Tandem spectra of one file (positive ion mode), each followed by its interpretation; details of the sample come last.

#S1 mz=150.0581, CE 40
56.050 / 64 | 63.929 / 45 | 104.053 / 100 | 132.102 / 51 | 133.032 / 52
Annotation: [M+H]+ of C5H11NO2S; a weak lead is Methionine, CSCCC(N)C(=O)O or something close to it. Likely class: Carboxylic acids and derivatives. Estimated probability 0.52. It comes off at 5.5 min.
Structure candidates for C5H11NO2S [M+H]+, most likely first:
- 0.48 Methionine, CSCCC(N)C(=O)O
- 0.52 not listed
Assigned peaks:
- m/z 133.032 C5H9O2S+ (loss of NH3)
- m/z 104.053 C4H10NS+ (loss of CH2O2)
- m/z 56.050 C3H6N+ (loss of C2H6O2S)

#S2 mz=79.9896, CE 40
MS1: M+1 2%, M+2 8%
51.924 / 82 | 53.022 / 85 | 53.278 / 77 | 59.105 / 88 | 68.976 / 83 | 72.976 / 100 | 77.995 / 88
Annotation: Likely inorganic or metal-containing ion. Estimated probability 0.65. It comes off at 0.4 min.

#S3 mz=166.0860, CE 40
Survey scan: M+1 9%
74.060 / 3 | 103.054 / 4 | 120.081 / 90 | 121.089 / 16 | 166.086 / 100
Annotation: [M+H]+ of C9H11NO2; best candidate, uncertain: Phenylalanine, NC(Cc1ccccc1)C(=O)O. Likely class: Carboxylic acids and derivatives. Estimated probability 0.67. It comes off at 8.2 min.
Structure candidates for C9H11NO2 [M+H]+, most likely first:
- 0.67 Phenylalanine, NC(Cc1ccccc1)C(=O)O
- 0.33 not listed
Assigned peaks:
- m/z 166.086 precursor
- m/z 121.089 C8H11N+•
- m/z 120.081 C8H10N+ (loss of CH2O2)
- m/z 103.054 C8H7+ (loss of CH5NO2)

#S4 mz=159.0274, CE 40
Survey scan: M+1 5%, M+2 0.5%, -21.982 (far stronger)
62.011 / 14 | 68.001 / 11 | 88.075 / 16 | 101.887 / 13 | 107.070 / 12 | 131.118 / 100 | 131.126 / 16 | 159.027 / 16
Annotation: Ion formula probably C5H4N4NaO+. This ion alone may not settle the call. Some main peaks are unassigned, so the spectrum may be mixed. It comes off at 6.8 min.

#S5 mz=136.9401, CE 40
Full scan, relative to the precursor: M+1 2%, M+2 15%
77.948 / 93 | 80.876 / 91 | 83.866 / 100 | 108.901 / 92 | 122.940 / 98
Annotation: Likely inorganic or metal-containing ion. Estimated probability 0.65. It comes off at 0.6 min.

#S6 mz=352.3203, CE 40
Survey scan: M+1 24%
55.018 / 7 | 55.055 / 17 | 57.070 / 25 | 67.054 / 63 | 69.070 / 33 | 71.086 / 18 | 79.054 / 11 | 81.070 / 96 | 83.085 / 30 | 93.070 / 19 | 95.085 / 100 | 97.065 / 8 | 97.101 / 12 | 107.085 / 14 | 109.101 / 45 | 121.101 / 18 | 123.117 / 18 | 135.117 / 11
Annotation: Likely formula C22H38O2 ([M+NH4]+, ion C22H42NO2+). Likely class: Fatty Acyls. Estimated probability 0.89. It comes off at 3.5 min.
Assigned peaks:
- m/z 135.117 C10H15+
- m/z 123.117 C9H15+
- m/z 121.101 C9H13+
- m/z 109.101 C8H13+
- m/z 107.085 C8H11+
- m/z 97.101 C7H13+
- m/z 97.065 C6H9O+
- m/z 95.085 C7H11+
- m/z 93.070 C7H9+
- m/z 83.085 C6H11+
- m/z 81.070 C6H9+
- m/z 79.054 C6H7+
- m/z 71.086 C5H11+
- m/z 69.070 C5H9+
- m/z 67.054 C5H7+
- m/z 57.070 C4H9+
- m/z 55.055 C4H7+
- m/z 55.018 C3H3O+

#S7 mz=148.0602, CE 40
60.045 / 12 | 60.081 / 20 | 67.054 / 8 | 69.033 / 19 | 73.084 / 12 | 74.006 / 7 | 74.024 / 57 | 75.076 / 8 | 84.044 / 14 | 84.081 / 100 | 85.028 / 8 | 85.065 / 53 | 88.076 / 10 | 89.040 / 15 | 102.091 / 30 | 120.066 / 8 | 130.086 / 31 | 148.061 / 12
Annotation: Likely formula C5H9NO4 ([M+H]+, ion C5H10NO4+). The spectrum may be mixed. It comes off at 8.3 min.

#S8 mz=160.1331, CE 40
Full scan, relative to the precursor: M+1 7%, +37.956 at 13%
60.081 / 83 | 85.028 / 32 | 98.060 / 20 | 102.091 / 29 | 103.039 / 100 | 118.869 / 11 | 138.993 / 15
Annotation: Ion formula C8H18NO2+; adduct and structure open. Estimated probability 1.00. It comes off at 10.7 min.
Assigned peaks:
- m/z 102.091 C5H12NO+ (loss of C3H6O)
- m/z 98.060 C5H8NO+ (loss of C3H10O)
- m/z 85.028 C4H5O2+ (loss of C4H13N)
- m/z 60.081 C3H10N+ (loss of C5H8O2)

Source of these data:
Organism or sample type: Mus musculus
Instrument: Thermo Q Exactive Orbitrap
Material: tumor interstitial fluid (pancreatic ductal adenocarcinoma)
Genotype: myeloid Arg1 knockout (LysM-Cre; Arg1fl/fl)
This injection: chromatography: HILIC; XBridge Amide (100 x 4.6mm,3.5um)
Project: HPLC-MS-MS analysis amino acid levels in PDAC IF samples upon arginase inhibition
